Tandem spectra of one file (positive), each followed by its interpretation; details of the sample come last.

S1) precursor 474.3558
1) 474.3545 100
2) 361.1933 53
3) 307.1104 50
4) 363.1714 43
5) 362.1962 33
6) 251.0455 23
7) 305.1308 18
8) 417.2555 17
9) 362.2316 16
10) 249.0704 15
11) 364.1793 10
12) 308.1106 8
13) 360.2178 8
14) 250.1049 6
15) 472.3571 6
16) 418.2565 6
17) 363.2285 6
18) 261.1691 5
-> Ion formula probably C29H48NO4+. This scan alone may not settle the call. Some main peaks are unassigned, so the spectrum may be mixed. RT = 590 s

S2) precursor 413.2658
1) 413.2664 100 "precursor"
2) 301.1406 40 "C16H22NaO4+"
3) 320.2564 10
4) 189.0149 10 "C8H6NaO4+"
5) 91.0554 8
6) 223.0958 7 "C12H15O4+"
7) 72.0816 6
8) 105.0706 5 "C8H9+"
9) 176.0724 5
10) 127.0840 4
11) 158.0681 4
12) 315.1405 4
13) 404.2887 4
14) 411.4836 4
15) 257.1773 4
16) 161.1167 4 "C8H17O3+"
17) 161.0970 4
18) 188.1140 4
-> [M+Na]+ of C24H38O4; a weak lead is Diisooctyl phthalate, CC(C)CCCCCOC(=O)c1ccccc1C(=O)OCCCCCC(C)C or something close to it. Likely class: Benzene and substituted derivatives. RT = 591 s.
Candidates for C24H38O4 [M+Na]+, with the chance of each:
0.26 Dioctyl Phthalate, CCCCCCCCOC(=O)c1ccccc1C(=O)OCCCCCCCC
0.08 Diisooctyl phthalate, CC(C)CCCCCOC(=O)c1ccccc1C(=O)OCCCCCC(C)C
0.66 none of these

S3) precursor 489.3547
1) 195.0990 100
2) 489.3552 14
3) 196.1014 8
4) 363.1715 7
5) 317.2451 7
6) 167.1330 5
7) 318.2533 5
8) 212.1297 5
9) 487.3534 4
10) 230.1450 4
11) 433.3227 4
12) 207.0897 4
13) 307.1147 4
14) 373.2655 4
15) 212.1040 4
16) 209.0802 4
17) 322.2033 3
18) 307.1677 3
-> Ion formula probably C30H49O5+. Some main peaks are unassigned, so the spectrum may be mixed. RT = 594 s

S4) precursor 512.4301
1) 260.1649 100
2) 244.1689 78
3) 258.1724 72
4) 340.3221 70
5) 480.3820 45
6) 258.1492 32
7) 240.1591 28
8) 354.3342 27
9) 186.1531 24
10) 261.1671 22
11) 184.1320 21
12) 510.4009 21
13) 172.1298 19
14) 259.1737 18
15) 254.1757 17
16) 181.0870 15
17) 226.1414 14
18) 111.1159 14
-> Low-mass fragments fit 111.1159 C8H15+. RT = 597 s

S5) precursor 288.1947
1) 288.1947 100 "precursor"
2) 175.0613 26 "C10H9NO2+•"
3) 188.0692 9 "C11H10NO2+"
4) 176.0659 9
5) 186.0530 7
6) 146.0585 5 "C9H8NO+"
7) 147.0651 3
8) 189.0738 3
9) 187.0571 3
10) 159.0689 3
11) 162.0544 2 "C9H8NO2+"
12) 269.0987 2
13) 177.0695 2
14) 140.0529 2
15) 161.0450 2
16) 174.0832 2
17) 83.0903 2
18) 125.0598 2 "C7H9O2+"
-> Ion formula C18H26NO2+; adduct and structure open. Likely class: Quinolines and derivatives. This scan alone may not settle the call. RT = 604 s

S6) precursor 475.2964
1) 307.1086 100 "C16H20O4P+"
2) 363.1716 93 "C20H28O4P+"
3) 251.0455 81 "C12H12O4P+"
4) 308.1133 19
5) 364.1749 13
6) 419.2343 9 "C24H36O4P+ (C4H8 lost)"
7) 252.0493 9
8) 420.2447 5
9) 356.9351 3
10) 93.0684 2
11) 381.1809 2
12) 245.8871 2
13) 347.2578 2
-> Likely formula C28H43O4P ([M+H]+, ion C28H44O4P+). Likely class: Organic phosphoric acids and derivatives. RT = 611 s.
Candidates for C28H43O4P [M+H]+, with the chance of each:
0.30 bis(2,4-ditert-butylphenyl) hydrogen phosphate, CC(C)(C)c1ccc(OP(=O)(O)Oc2ccc(C(C)(C)C)cc2C(C)(C)C)c(C(C)(C)C)c1
0.07 bis(2,6-ditert-butylphenyl) hydrogen phosphate, CC(C)(C)c1cccc(C(C)(C)C)c1OP(=O)(O)Oc1c(C(C)(C)C)cccc1C(C)(C)C
0.04 CC(C)(C)CC(C)(C)c1ccc(OP(=O)(O)Oc2ccc(C(C)(C)CC(C)(C)C)cc2)cc1
0.03 bis(3,5-ditert-butylphenyl) hydrogen phosphate, CC(C)(C)c1cc(OP(=O)(O)Oc2cc(C(C)(C)C)cc(C(C)(C)C)c2)cc(C(C)(C)C)c1
0.56 none of these

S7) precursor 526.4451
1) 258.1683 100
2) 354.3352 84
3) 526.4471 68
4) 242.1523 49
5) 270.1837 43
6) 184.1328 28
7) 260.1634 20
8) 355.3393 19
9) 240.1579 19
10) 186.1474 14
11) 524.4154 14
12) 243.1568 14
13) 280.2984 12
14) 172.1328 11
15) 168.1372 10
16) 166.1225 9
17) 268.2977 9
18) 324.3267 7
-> Ranked ion formulas (unconfirmed): C31H60NO5+, score 0.76. If C31H60NO5+: main product ions: 354.3352 C22H44NO2+, 324.3267 C21H42NO+, 280.2984 C19H38N+, 270.1837 C18H24NO+, 268.2977 C18H38N+, 260.1634 C16H22NO2+, 258.1683 C13H24NO4+, 242.1523 C16H20NO+, 240.1579 C13H22NO3+, 186.1474 C10H20NO2+, 184.1328 C10H18NO2+, 172.1328 C9H18NO2+, 168.1372 C10H18NO+, 166.1225 C10H16NO+. RT = 612 s

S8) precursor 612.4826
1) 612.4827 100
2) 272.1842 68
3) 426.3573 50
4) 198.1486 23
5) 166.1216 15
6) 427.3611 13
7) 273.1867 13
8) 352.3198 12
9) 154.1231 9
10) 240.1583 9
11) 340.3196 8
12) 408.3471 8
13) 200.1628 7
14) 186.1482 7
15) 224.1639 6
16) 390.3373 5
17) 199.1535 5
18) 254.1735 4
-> Ranked ion formulas (unconfirmed): C35H66NO7+, score 0.61. If C35H66NO7+: main product ions: 426.3573 C25H48NO4+, 408.3471 C25H46NO3+, 390.3373 C25H44NO2+, 352.3198 C22H42NO2+, 340.3196 C21H42NO2+, 272.1842 C14H26NO4+, 254.1735 C14H24NO3+, 240.1583 C13H22NO3+, 224.1639 C13H22NO2+, 200.1628 C11H22NO2+, 198.1486 C11H20NO2+, 186.1482 C10H20NO2+, 166.1216 C10H16NO+, 154.1231 C9H16NO+. RT = 617 s

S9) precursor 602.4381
1) 602.4381 100 "precursor"
2) 490.3124 17 "C26H45NNaO6+"
3) 600.4225 13
4) 288.1962 9 "C18H26NO2+"
5) 525.8980 6
6) 378.1906 5
7) 488.2987 4 "C26H43NNaO6+"
8) 207.0644 4 "C11H11O4+"
9) 260.1657 3
10) 491.3202 3 "C26H46NNaO6+•"
11) 261.1689 2 "C13H25O5+"
12) 153.1274 2 "C10H17O+"
13) 289.1978 2
14) 489.3043 2 "C26H44NNaO6+•"
15) 296.2017 2 "C20H26NO+"
16) 545.3819 2
17) 286.1798 2 "C18H24NO2+"
18) 122.0829 2
-> Ion formula probably C34H61NNaO6+. This scan alone may not settle the call. RT = 618 s

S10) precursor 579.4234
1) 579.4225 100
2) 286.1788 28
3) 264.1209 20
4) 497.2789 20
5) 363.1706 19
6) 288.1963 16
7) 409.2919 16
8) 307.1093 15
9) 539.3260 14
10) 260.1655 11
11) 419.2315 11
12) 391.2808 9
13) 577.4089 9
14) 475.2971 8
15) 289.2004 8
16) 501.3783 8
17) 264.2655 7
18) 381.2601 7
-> Losses from the precursor: C6H6 to 501.3783. RT = 618 s

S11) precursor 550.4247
1) 268.1689 100 "C18H22NO+"
2) 270.1845 28 "C18H24NO+"
3) 260.1634 21 "C16H22NO2+"
4) 269.1730 17
5) 550.4255 8
6) 271.1895 7
7) 296.2018 5 "C20H26NO+"
8) 197.0846 5
9) 184.0745 4 "C12H10NO+"
10) 548.4180 3
11) 284.1646 3
12) 258.1491 3
13) 183.0677 3
14) 288.1950 2
15) 286.1795 2
16) 264.2690 2
17) 198.0938 2
-> Ion formula probably C36H56NO3+. RT = 625 s

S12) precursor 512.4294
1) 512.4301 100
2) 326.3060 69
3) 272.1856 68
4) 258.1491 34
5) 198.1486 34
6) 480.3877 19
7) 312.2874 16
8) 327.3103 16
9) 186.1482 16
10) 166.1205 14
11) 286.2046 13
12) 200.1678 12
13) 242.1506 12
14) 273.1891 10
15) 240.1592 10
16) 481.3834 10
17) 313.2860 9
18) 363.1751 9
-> Ranked ion formulas (unconfirmed): C30H58NO5+, score 0.60. If C30H58NO5+: assigned ions: 481.3834 C29H53O5+, 326.3060 C20H40NO2+, 312.2874 C19H38NO2+, 272.1856 C14H26NO4+, 240.1592 C13H22NO3+, 198.1486 C11H20NO2+, 186.1482 C10H20NO2+. RT = 625 s

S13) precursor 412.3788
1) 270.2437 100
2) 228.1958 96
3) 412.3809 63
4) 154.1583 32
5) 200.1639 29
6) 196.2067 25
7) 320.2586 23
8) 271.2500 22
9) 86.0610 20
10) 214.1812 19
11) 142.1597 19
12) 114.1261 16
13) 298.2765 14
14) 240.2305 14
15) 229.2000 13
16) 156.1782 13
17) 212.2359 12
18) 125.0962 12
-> Ranked ion formulas (unconfirmed): C25H50NO3+, score 0.74. The first would be C25H49NO3 as [M+H]+. If C25H50NO3+: assigned ions: 270.2437 C16H32NO2+, 240.2305 C15H30NO+, 228.1958 C13H26NO2+, 212.2359 C14H30N+, 200.1639 C11H22NO2+, 196.2067 C13H26N+, 154.1583 C10H20N+, 142.1597 C9H20N+, 125.0962 C8H13O+, 114.1261 C7H16N+. RT = 625 s

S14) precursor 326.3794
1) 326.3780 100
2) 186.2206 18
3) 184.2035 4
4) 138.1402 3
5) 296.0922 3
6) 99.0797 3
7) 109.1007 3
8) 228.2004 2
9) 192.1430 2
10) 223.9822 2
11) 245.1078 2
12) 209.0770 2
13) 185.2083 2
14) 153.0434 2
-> [M]+ of C22H48N; a weak lead is Didecyl-dimethylammonium, CCCCCCCCCC[N+](C)(C)CCCCCCCCCC or something close to it. RT = 634 s

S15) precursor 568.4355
1) 288.1949 100 "C18H26NO2+"
2) 289.1987 36
3) 286.1797 25 "C18H24NO2+"
4) 284.1650 24 "C18H22NO2+"
5) 260.1638 14 "C16H22NO2+"
6) 184.0762 12 "C12H10NO+"
7) 285.1666 7
8) 525.8877 7
9) 302.1740 7 "C18H24NO3+"
10) 566.4187 7
11) 566.4494 6
12) 287.1861 6
13) 396.3803 6 "C25H50NO2+"
14) 159.0675 5
15) 272.2009 5 "C18H26NO+"
16) 123.0406 5
17) 276.1570 5 "C16H22NO3+"
18) 261.1675 5
-> Ion formula probably C36H58NO4+. RT = 636 s

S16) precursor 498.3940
1) 242.1530 100 "C16H20NO+"
2) 260.1638 40 "C16H22NO2+"
3) 243.1563 19
4) 228.1941 10 "C13H26NO2+"
5) 261.1678 8
6) 159.0687 8
7) 496.4726 6
8) 354.3352 4 "C22H44NO2+"
9) 355.3412 4
10) 498.3966 4 "precursor"
11) 244.1608 3
12) 86.0612 2
13) 496.4111 2
14) 109.1106 2
-> Likely formula C32H51NO3 ([M+H]+, ion C32H52NO3+). RT = 637 s.
Candidates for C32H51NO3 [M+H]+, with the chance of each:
0.13 CCCCCCCCCCCCCCCC(=O)OCCCCCCCc1cc(=O)c2ccccc2[nH]1 (in silico)
0.87 none of these

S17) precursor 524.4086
1) 242.1527 100 "C16H20NO+"
2) 260.1644 20 "C16H22NO2+"
3) 243.1579 15
4) 524.4070 9 "precursor"
5) 261.1674 6
6) 272.1833 5
7) 340.3223 4 "C21H42NO2+"
8) 268.1679 4 "C18H22NO+"
9) 159.0667 4
10) 240.1386 4
11) 244.1606 3
12) 370.2691 3
13) 326.3037 3
14) 522.5992 3
15) 266.1570 3
16) 522.4348 2
17) 240.1633 2
-> Likely formula C34H53NO3 ([M+H]+, ion C34H54NO3+). This scan alone may not settle the call. RT = 639 s.
Candidates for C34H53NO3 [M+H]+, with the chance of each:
0.15 CCCCCCCCC=CCCCCCCCC(=O)OCCCCCCCc1cc(=O)c2ccccc2[nH]1 (in silico)
0.85 none of these

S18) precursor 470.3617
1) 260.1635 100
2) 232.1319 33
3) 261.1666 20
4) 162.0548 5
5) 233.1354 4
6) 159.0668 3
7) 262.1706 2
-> Ranked ion formulas (unconfirmed): C30H48NO3+, score 0.64. The first would be C30H47NO3 as [M+H]+. If C30H48NO3+: assigned ions: 260.1635 C16H22NO2+, 232.1319 C14H18NO2+, 162.0548 C9H8NO2+. RT = 639 s

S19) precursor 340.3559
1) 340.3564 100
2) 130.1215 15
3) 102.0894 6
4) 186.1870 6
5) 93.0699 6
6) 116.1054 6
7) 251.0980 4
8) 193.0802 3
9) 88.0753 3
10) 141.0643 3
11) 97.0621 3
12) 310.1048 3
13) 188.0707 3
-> Likely formula C22H45NO ([M+H]+, ion C22H46NO+). RT = 640 s

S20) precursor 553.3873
1) 313.1786 100 "C15H30NaO3S+"
2) 553.3871 61 "precursor"
3) 314.1816 26
4) 260.1632 21
5) 263.1982 6
6) 315.1788 5
7) 261.1662 4
8) 286.2005 4
9) 551.6328 3
10) 264.2007 2
11) 354.3319 2
-> Ion formula probably C30H58NaO5S+. RT = 642 s.
Candidates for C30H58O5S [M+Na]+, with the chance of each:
0.37 Didodecyl 3,3'-sulphinylbispropionate, CCCCCCCCCCCCOC(=O)CC[S+]([O-])CCC(=O)OCCCCCCCCCCCC
0.63 none of these

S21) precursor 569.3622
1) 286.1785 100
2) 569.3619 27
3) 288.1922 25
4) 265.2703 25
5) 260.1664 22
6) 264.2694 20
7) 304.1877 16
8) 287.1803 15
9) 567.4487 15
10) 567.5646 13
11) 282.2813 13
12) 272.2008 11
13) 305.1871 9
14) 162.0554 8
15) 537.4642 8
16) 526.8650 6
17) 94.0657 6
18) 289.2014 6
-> Low-mass fragments fit 94.0657 C6H8N+. RT = 649 s

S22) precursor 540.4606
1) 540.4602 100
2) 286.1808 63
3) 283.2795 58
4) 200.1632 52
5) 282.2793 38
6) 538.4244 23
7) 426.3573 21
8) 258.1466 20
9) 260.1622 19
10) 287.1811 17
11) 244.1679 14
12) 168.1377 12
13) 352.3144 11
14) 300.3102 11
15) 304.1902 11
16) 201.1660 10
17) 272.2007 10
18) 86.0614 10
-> No confident match or formula. RT = 649 s

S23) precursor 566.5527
1) 264.2684 100 "C18H34N+"
2) 282.2789 40 "C18H36NO+"
3) 286.1785 38
4) 265.2715 20
5) 310.3109 12 "C20H40NO+"
6) 287.1845 9
7) 309.3247 8
8) 288.1942 8
9) 304.1920 7
10) 252.2691 7 "C17H34N+"
11) 260.1622 7
12) 270.1845 7
13) 327.3368 6
14) 281.2962 6
15) 283.2807 6
16) 548.5369 5 "C36H70NO2+ (H2O lost)"
17) 311.3158 5
18) 564.4381 5
-> Tentatively the lipid Cer 36:1;O2 (C36H71NO3, [M+H]+). RT = 651 s

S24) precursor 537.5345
1) 282.2774 100 "C18H36NO+"
2) 281.2930 25 "C18H37N2+"
3) 299.3046 24 "C18H39N2O+"
4) 283.2820 19
5) 537.5359 10 "precursor"
6) 300.2136 7
7) 264.2695 6 "C18H34N+"
8) 300.3071 6
9) 200.1625 6 "C11H22NO2+"
10) 326.2982 6
11) 258.1490 6
12) 270.1849 5
13) 426.3608 4
14) 244.1714 4
15) 284.2836 4
16) 340.3319 3
17) 497.2755 3
18) 71.0890 3
-> [M+H]+ of C34H68N2O2; a weak lead is N-[2-(hexadecanoylamino)ethyl]hexadecanamide, CCCCCCCCCCCCCCCC(=O)NCCNC(=O)CCCCCCCCCCCCCCC or something close to it. Likely class: Fatty Acyls. RT = 652 s.
Candidates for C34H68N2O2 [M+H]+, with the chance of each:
0.63 N-[2-(hexadecanoylamino)ethyl]hexadecanamide, CCCCCCCCCCCCCCCC(=O)NCCNC(=O)CCCCCCCCCCCCCCC
0.37 none of these

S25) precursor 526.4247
1) 270.1837 100 "C18H24NO+"
2) 271.1877 29
3) 268.1689 24 "C18H22NO+"
4) 526.4269 17 "precursor"
5) 269.1728 11
6) 260.1632 9 "C16H22NO2+"
7) 272.1906 5
8) 186.0906 4 "C12H12NO+"
9) 288.1964 4
10) 257.1756 3
11) 184.0751 3
12) 370.2764 2
13) 524.5211 2
-> Likely formula C34H55NO3 ([M+H]+, ion C34H56NO3+). RT = 657 s.
Candidates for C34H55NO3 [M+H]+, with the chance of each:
0.13 CCCCCCCCCCCCCCCC(=O)OCCCCCCCCCc1cc(=O)c2ccccc2[nH]1 (in silico)
0.87 none of these

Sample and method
Organism or sample type: Pseudomonas aeruginosa
Mass spectrometer: impact
Time: 72 h
Strain: PAO1
Medium: Soothill artificial sputum medium
Setting: static 24-well plate, 37 C
Porcine gastric mucin % w/v: 0.5
Data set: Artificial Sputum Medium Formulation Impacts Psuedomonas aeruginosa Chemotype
